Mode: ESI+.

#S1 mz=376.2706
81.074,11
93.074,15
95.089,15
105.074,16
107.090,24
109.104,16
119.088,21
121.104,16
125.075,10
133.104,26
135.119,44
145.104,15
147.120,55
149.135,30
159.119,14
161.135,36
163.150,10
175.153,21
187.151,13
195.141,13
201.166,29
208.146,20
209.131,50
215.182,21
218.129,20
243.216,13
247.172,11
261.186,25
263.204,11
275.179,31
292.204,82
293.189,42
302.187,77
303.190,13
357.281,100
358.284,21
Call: By mass alone: 163.150 C12H19+, 159.119 C12H15+. RT = 5.8 min

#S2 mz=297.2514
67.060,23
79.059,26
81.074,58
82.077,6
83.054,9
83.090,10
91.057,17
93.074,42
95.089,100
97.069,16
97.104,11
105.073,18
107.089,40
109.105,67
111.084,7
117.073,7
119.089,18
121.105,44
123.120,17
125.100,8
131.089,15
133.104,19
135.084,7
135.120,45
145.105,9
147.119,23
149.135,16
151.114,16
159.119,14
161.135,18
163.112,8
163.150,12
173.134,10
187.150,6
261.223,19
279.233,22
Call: No confident match or formula. RT = 5.8 min

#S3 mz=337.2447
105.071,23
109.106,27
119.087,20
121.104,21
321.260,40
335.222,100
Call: By mass alone: 119.087 C9H11+, 105.071 C8H9+. RT = 5.8 min

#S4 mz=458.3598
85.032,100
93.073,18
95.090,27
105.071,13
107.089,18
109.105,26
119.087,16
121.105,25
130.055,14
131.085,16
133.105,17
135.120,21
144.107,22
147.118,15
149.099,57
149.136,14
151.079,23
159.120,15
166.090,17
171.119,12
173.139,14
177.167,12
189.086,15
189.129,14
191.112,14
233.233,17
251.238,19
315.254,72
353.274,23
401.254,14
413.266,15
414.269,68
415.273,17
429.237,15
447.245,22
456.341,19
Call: By mass alone: 147.118 C11H15+, 119.087 C9H11+, 105.071 C8H9+. RT = 5.9 min

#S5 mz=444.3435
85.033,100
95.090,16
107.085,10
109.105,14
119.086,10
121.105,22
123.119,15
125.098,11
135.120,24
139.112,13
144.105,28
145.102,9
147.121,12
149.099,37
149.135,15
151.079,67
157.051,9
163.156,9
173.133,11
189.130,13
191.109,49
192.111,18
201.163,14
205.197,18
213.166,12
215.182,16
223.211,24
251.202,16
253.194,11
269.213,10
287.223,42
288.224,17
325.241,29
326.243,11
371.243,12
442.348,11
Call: By mass alone: 163.156 C6H19N4O+, 149.135 C11H17+, 123.119 C9H15+, 119.086 C9H11+. RT = 6.0 min

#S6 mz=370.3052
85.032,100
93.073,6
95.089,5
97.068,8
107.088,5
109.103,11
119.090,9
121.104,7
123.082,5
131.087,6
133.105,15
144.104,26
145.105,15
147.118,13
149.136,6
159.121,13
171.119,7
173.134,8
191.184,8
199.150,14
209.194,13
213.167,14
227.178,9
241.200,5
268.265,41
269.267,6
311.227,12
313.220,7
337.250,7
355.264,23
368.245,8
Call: By mass alone: 147.118 C11H15+, 131.087 C10H11+. RT = 6.0 min

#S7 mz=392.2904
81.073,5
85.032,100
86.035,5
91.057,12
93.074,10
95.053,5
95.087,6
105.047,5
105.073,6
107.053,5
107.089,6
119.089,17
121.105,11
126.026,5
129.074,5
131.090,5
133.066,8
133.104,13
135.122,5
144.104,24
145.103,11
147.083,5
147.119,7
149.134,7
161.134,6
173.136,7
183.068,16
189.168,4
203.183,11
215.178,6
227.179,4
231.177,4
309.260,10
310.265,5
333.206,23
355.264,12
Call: Tentative composition C24H39O4+. The selected precursor is its M+1 isotope peak. RT = 6.0 min

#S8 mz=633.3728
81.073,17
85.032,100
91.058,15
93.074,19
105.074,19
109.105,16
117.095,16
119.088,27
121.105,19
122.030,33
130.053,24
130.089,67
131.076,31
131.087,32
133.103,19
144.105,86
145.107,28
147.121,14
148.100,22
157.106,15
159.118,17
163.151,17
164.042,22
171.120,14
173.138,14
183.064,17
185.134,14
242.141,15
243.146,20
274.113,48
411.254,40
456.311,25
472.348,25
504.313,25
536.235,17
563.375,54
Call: By mass alone: 159.118 C12H15+, 133.103 C10H13+, 131.087 C10H11+. RT = 6.0 min

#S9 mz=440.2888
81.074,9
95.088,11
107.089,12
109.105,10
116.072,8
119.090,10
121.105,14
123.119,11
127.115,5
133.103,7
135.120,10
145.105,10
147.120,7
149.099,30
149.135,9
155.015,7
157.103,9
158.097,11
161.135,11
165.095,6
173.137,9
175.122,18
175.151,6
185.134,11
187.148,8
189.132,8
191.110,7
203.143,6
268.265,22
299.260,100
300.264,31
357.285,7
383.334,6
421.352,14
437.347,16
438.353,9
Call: By mass alone: 157.103 C12H13+, 149.135 C11H17+, 133.103 C10H13+, 116.072 C5H10NO2+. RT = 6.2 min

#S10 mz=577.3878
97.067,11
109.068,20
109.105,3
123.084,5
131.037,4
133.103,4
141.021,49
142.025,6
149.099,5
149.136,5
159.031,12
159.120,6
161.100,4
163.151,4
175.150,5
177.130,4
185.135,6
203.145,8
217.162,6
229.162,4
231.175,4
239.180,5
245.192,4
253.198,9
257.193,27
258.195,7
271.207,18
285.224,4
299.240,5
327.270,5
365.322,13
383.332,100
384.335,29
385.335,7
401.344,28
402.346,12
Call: Tentative formulas, best first: C32H53N2O7+ 0.11. RT = 6.6 min

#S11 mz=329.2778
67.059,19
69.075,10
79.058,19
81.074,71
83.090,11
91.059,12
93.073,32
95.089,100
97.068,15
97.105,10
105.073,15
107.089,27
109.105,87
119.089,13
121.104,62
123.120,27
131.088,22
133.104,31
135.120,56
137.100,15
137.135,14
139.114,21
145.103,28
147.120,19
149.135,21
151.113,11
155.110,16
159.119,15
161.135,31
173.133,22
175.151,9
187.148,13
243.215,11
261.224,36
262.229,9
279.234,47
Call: No annotation. RT = 6.6 min

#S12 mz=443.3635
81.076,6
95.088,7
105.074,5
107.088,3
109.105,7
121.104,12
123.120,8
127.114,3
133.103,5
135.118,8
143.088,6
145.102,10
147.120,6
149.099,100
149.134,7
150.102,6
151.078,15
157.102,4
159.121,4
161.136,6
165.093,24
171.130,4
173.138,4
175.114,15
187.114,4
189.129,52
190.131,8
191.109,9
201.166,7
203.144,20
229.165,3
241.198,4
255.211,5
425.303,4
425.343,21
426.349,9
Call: By mass alone: 149.134 C11H17+, 145.102 C11H13+, 135.118 C10H15+, 133.103 C10H13+. RT = 6.7 min

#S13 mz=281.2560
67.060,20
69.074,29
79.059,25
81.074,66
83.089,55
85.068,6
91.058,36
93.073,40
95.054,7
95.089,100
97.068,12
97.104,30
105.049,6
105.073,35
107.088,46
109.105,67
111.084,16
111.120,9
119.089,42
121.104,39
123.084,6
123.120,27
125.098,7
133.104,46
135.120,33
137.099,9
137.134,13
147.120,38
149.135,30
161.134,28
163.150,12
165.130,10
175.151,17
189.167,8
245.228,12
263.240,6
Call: Unknown. RT = 6.8 min

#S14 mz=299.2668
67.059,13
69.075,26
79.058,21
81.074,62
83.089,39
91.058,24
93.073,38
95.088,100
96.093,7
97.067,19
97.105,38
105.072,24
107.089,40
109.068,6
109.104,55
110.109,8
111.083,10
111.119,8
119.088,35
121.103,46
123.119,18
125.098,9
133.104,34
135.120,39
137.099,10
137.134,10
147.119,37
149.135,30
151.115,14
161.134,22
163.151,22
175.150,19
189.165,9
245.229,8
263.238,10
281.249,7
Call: No confident match or formula. RT = 6.8 min

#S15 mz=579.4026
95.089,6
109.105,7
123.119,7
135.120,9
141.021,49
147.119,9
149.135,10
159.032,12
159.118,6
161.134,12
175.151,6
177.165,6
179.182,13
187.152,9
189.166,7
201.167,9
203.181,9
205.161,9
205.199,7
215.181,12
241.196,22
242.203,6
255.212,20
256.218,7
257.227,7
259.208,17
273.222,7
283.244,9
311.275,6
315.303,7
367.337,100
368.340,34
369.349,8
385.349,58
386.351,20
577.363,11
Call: By mass alone: 161.134 C12H17+, 159.118 C12H15+, 123.119 C9H15+. RT = 6.9 min

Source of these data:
Acquired on: impact
Run type: pooled QC
Method: LC-MS C18 positive ESI, maXis Impact
Keywords: Chagas, fecal, Trypanosoma cruzi
Accession: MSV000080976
